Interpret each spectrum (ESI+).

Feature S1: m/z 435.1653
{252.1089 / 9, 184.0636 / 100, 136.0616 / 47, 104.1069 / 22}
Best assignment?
Small ions: 136.0616 C5H6N5+, 104.1069 C5H14NO+. Often a marker: 136.0616 (protonated adenine), 104.1069 (choline); isomers are possible. Eluted at 0.4 min.

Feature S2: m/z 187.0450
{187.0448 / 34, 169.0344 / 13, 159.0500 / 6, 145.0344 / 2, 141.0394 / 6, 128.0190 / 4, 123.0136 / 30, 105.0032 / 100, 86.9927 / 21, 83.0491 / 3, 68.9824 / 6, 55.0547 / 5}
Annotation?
Precursor loses H2O to 169.0344. Eluted at 0.6 min.

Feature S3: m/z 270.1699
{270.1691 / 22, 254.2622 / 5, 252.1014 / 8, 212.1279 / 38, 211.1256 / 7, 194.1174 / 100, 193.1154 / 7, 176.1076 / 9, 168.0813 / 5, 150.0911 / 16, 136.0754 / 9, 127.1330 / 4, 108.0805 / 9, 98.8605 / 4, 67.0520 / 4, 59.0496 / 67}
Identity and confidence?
C14H24NO4+; most likely C14H23NO4 as [M+H]+. No structure assigned. Eluted at 0.9 min.
Peak assignments: 270.1691 = C14H24NO4+ (precursor); 212.1279 = C11H18NO3+ loss of C3H6O; 194.1174 = C11H16NO2+ loss of C3H8O2; 176.1076 = C11H14NO+ loss of C3H10O3; 168.0813 = C12H10N+; 150.0911 = C9H12NO+; 136.0754 = C8H10NO+; 108.0805 = C7H10N+; 59.0496 = C3H7O+

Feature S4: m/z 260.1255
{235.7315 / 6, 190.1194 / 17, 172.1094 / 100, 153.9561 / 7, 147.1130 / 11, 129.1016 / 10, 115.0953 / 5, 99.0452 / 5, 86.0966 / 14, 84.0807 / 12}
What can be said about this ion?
Tentative composition C13H19NNaO3+. Eluted at 1.0 min.
Peak assignments: 190.1194 = C10H17NNaO+ loss of C3H2O2; 172.1094 = C10H15NNa+ loss of C3H4O3; 86.0966 = C5H12N+; 84.0807 = C5H10N+

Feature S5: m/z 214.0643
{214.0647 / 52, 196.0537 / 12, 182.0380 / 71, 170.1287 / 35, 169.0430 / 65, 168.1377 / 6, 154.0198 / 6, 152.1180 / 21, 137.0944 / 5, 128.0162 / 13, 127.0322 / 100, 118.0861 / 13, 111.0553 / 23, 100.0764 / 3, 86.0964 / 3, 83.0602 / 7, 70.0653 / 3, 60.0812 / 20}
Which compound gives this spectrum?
Tentative composition C8H12N3O2S+. Eluted at 1.0 min.
Peak assignments: 214.0647 = C8H12N3O2S+ (precursor); 196.0537 = C8H10N3OS+ loss of H2O; 182.0380 = C7H8N3OS+ loss of CH4O; 169.0430 = C7H9N2OS+ loss of CH3NO; 128.0162 = C5H6NOS+ loss of C3H6N2O; 127.0322 = C5H7N2S+ loss of C3H5NO2; 111.0553 = C5H7N2O+; 83.0602 = C4H7N2+

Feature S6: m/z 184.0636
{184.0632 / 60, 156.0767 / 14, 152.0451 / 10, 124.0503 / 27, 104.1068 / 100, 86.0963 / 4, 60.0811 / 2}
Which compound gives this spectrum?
Tentatively choline sulfate, C[N+](C)(C)CCOS(=O)(=O)[O-] or a related isomer (C5H13NO4S, [M+H]+). Likely class: Organic sulfuric acids and derivatives. Eluted at 1.1 min.
Peak assignments: 184.0632 = C5H14NO4S+ (precursor); 104.1068 = C5H14NO+ loss of SO3
Candidates for C5H13NO4S [M+H]+, with the chance of each: choline sulfate, C[N+](C)(C)CCOS(=O)(=O)[O-] (47%); none of these (53%)

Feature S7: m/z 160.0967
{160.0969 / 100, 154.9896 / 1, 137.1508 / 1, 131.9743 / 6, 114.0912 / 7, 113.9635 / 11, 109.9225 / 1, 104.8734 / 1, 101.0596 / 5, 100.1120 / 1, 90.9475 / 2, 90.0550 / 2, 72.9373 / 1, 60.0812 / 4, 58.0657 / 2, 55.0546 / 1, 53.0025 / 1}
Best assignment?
C7H14NO3+; most likely C7H13NO3 as [M+H]+. No structure assigned. Eluted at 1.5 min.
Peak assignments: 160.0969 = C7H14NO3+ (precursor); 114.0912 = C6H12NO+ loss of CH2O2; 101.0596 = C5H9O2+ loss of C2H5NO; 90.0550 = C3H8NO2+ loss of C4H6O; 60.0812 = C3H10N+; 58.0657 = C3H8N+; 55.0546 = C4H7+; 53.0025 = C3HO+
Candidates for C7H13NO3 [M+H]+, with the chance of each: C2:0 N-Acyl 5-aminovaleric acid, CC(=O)NCCCCC(=O)O (17%); 2-(butanoylamino)propanoic acid, CCCC(=O)NC(C)C(=O)O (4%); 2-(2-methylpropanoylamino)propanoic acid, CC(C)C(=O)NC(C)C(=O)O (3%); none of these (76%)

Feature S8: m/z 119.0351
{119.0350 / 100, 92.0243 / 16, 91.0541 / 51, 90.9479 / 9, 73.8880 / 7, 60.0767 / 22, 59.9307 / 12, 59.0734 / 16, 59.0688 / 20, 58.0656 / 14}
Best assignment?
Composition C5H3N4+; not identified further. Another ion of the same compound would help confirm this. Eluted at 1.5 min.

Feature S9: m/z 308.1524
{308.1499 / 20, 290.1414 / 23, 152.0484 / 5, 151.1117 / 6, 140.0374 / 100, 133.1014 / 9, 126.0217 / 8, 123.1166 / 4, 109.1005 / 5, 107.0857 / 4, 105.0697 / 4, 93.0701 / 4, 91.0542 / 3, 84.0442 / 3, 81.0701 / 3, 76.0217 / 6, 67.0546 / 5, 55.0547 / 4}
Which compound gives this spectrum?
C13H26NO5S+; most likely C13H25NO5S as [M+H]+. No structure assigned. Eluted at 1.5 min.
Peak assignments: 308.1499 = C13H26NO5S+ (precursor); 290.1414 = C13H24NO4S+ loss of H2O; 151.1117 = C10H15O+; 140.0374 = C3H10NO3S+; 126.0217 = C2H8NO3S+; 109.1005 = C8H13+; 76.0217 = C2H6NS+; 67.0546 = C5H7+

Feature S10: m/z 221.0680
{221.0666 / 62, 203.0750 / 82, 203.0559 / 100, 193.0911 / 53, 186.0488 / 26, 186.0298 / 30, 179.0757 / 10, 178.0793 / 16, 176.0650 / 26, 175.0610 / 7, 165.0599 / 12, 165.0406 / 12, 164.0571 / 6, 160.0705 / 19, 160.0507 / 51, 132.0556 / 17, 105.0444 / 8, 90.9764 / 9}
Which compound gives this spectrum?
Precursor loses H2O + NH3 to 186.0298. Small ions: 165.0406 C6H5N4O2+, 132.0556 C7H6N3+, 105.0444 C6H5N2+. Eluted at 2.0 min.

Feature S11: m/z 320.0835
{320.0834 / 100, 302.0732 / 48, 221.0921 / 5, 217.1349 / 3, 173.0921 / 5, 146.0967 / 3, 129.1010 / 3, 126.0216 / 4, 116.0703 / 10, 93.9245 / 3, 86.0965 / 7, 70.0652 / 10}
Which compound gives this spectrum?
Precursor loses H2O to 302.0732. Formula candidates: C9H14N5O8+ 0.77. The first would be C9H13N5O8 as [M+H]+. If C9H14N5O8+: fragment formulas: 302.0732 C9H12N5O7+, 173.0921 C7H13N2O3+, 116.0703 C5H10NO2+, 86.0965 C5H12N+, 70.0652 C4H8N+. Eluted at 2.2 min.

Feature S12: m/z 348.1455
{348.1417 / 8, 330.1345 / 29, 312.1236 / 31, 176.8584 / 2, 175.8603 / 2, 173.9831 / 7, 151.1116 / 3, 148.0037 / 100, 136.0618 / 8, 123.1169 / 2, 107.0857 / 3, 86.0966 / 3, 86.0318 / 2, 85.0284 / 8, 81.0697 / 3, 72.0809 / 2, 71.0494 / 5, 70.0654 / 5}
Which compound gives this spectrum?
Precursor loses H2O to 330.1345, 2 H2O to 312.1236. Small ions: 136.0618 C5H6N5+, 85.0284 C4H5O2+, 71.0494 C4H7O+. Formula candidates: C13H27NNaO6S+ 0.09. Eluted at 2.3 min.

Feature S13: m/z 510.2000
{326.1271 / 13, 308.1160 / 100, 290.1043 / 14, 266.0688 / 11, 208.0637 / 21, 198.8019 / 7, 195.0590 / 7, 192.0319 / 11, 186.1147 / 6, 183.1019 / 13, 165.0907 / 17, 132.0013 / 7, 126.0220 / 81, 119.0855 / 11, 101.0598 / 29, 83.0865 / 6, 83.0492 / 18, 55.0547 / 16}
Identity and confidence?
Small ions: 119.0855 C9H11+, 101.0598 C5H9O2+, 83.0492 C5H7O+, 55.0547 C4H7+. Eluted at 2.4 min.

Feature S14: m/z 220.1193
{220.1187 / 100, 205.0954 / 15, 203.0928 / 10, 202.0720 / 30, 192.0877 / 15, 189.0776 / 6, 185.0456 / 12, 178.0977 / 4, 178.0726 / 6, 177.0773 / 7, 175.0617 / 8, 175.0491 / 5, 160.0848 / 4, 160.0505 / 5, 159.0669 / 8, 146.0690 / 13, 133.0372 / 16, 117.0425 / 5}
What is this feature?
Precursor loses NH3 to 203.0928, C2H4 to 192.0877, C3H6 to 178.0726, C2H7N to 175.0617. Eluted at 2.5 min.

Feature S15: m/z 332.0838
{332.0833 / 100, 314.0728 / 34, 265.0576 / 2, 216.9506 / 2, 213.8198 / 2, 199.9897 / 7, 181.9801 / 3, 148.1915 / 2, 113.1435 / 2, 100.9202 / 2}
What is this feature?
Precursor loses H2O to 314.0728. Eluted at 2.5 min.

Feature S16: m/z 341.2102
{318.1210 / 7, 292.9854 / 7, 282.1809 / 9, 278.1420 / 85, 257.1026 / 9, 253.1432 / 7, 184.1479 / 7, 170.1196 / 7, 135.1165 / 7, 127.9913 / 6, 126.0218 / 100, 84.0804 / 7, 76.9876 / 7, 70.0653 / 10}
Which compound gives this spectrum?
Tentative composition C14H33N2O5S+. Eluted at 2.7 min.
Peak assignments: 278.1420 = C12H24NO4S+ loss of C2H9NO; 126.0218 = C2H8NO3S+; 84.0804 = C5H10N+; 76.9876 = CHO4+; 70.0653 = C4H8N+

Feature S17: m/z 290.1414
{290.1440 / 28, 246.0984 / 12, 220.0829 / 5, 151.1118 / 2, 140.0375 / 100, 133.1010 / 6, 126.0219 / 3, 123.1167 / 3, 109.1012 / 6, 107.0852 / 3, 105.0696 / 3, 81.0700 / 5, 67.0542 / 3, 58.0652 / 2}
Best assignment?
Tentative composition C13H24NO4S+. A better scan would help confirm this. Eluted at 2.7 min.
Peak assignments: 290.1440 = C13H24NO4S+ (precursor); 140.0375 = C3H10NO3S+; 109.1012 = C8H13+; 81.0700 = C6H9+

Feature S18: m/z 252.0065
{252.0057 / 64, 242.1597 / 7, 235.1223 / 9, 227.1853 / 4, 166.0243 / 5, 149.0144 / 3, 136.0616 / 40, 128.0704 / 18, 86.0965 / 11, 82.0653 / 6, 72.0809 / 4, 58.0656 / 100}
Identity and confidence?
No annotation. Eluted at 3.3 min.

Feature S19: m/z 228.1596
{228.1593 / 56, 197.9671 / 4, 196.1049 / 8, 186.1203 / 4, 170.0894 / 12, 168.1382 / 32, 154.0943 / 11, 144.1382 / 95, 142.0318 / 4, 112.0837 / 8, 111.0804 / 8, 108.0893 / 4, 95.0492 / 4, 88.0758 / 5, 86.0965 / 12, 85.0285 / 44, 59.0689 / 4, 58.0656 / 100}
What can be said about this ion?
Tentative composition C12H22NO3+. Eluted at 3.3 min.
Peak assignments: 228.1593 = C12H22NO3+ (precursor); 168.1382 = C10H18NO+ loss of C2H4O2; 144.1382 = C8H18NO+ loss of C4H4O2; 111.0804 = C7H11O+; 88.0758 = C4H10NO+; 86.0965 = C5H12N+; 85.0285 = C4H5O2+; 58.0656 = C3H8N+

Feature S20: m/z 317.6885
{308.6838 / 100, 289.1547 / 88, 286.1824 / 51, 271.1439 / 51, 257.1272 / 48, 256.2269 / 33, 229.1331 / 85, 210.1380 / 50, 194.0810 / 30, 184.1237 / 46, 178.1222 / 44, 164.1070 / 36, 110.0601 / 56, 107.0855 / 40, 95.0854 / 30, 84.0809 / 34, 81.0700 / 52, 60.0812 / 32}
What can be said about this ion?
Small ions: 110.0601 C6H8NO+, 107.0855 C8H11+, 95.0854 C7H11+, 84.0809 C5H10N+, 81.0700 C6H9+, 60.0812 C3H10N+. Often a marker: 84.0809 (lysine or pipecolate immonium); isomers are possible. Eluted at 3.6 min.

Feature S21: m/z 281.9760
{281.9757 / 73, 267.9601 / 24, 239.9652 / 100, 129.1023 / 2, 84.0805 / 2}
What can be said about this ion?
C11H9BrNO3+; most likely C11H8BrNO3 as [M+H]+. No structure assigned. Eluted at 3.8 min.
Peak assignments: 281.9757 = C11H9BrNO3+ (precursor); 267.9601 = C10H7BrNO3+ loss of CH2; 239.9652 = C9H7BrNO2+ loss of C2H2O
Candidates for C11H8BrNO3 [M+H]+, with the chance of each: methyl 8-bromo-5-hydroxyisoquinoline-3-carboxylate, COC(=O)c1cc2c(O)ccc(Br)c2cn1 (12%); methyl 5-bromo-8-hydroxyisoquinoline-3-carboxylate, COC(=O)c1cc2c(Br)ccc(O)c2cn1 (5%); none of these (83%)

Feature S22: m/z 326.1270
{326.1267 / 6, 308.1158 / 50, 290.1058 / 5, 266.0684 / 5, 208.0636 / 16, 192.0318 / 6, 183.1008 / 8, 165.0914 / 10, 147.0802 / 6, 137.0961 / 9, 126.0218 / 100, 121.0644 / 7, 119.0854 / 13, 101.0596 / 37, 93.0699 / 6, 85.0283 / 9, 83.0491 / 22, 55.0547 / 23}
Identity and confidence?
C12H24NO7S+; most likely C12H23NO7S as [M+H]+. No structure assigned. Likely class: Fatty Acyls. Eluted at 3.8 min.
Peak assignments: 326.1267 = C12H24NO7S+ (precursor); 308.1158 = C12H22NO6S+ loss of H2O; 290.1058 = C12H20NO5S+ loss of 2 H2O; 266.0684 = C9H16NO6S+ loss of C3H8O; 208.0636 = C7H14NO4S+; 192.0318 = C6H10NO4S+; 183.1008 = C10H15O3+; 165.0914 = C10H13O2+; 147.0802 = C10H11O+; 137.0961 = C9H13O+; 126.0218 = C2H8NO3S+; 121.0644 = C8H9O+; 119.0854 = C9H11+; 101.0596 = C5H9O2+; 93.0699 = C7H9+; 85.0283 = C4H5O2+; 83.0491 = C5H7O+; 55.0547 = C4H7+

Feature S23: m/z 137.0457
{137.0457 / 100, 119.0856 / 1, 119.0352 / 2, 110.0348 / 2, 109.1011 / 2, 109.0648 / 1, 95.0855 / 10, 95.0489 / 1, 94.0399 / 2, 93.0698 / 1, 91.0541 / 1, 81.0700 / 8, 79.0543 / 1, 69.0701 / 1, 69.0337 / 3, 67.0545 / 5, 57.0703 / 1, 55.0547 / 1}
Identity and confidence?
C5H5N4O+; most likely C5H4N4O as [M+H]+. No structure assigned. Eluted at 3.8 min.

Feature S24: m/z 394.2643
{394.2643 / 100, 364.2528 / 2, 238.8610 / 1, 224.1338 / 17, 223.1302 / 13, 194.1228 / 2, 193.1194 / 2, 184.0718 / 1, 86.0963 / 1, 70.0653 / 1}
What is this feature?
Precursor loses CH2O to 364.2528. Small ions: 86.0963 C5H12N+. Eluted at 3.9 min.

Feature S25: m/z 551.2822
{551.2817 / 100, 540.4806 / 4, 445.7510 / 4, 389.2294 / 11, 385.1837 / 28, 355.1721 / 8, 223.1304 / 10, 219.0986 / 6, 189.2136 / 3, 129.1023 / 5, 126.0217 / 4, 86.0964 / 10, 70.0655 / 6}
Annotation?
Precursor loses C6H10O5 to 389.2294. Small ions: 129.1023 C6H13N2O+, 86.0964 C5H12N+, 70.0655 C4H8N+. Often a marker: 86.0964 (leucine or isoleucine immonium), 70.0655 (proline immonium); isomers are possible. Formula candidates: C25H39N6O8+ 0.14. Eluted at 3.9 min.

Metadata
Source given for the study: environmental samples
Mass spectrometer: Q Exactive
Method: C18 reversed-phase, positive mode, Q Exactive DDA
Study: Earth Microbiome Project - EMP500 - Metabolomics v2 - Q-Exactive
